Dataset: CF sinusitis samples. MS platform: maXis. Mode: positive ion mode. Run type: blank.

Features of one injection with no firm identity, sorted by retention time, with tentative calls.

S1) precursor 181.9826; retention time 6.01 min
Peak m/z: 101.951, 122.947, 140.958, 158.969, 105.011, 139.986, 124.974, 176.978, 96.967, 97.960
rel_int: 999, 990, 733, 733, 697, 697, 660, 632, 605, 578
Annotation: Reads as inorganic or metal-containing ion.

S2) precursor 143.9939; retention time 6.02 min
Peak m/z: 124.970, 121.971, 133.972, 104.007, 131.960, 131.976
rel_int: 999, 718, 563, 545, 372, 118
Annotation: Reads as inorganic or metal-containing ion.

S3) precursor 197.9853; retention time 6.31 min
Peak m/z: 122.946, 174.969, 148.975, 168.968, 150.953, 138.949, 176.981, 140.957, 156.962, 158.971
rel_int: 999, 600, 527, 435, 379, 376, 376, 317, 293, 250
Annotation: Reads as inorganic or metal-containing ion.

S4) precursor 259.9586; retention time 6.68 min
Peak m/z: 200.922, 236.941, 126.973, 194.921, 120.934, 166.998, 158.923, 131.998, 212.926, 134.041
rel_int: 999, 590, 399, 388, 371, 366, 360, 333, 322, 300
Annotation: Reads as inorganic or metal-containing ion.

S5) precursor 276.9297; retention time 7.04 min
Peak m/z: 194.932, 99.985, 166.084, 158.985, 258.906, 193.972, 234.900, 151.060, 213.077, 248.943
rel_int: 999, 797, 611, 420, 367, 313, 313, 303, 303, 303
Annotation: Reads as inorganic or metal-containing ion.

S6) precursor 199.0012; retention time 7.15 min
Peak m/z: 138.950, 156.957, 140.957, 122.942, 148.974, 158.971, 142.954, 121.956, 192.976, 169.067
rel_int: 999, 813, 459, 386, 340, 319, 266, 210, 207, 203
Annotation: Reads as inorganic or metal-containing ion.

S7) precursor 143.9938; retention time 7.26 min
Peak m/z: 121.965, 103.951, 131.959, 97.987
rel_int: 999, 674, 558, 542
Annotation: Reads as inorganic or metal-containing ion.

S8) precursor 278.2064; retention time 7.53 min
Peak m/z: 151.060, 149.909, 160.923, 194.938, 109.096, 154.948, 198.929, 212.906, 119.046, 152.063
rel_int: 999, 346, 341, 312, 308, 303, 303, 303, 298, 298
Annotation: No annotation.
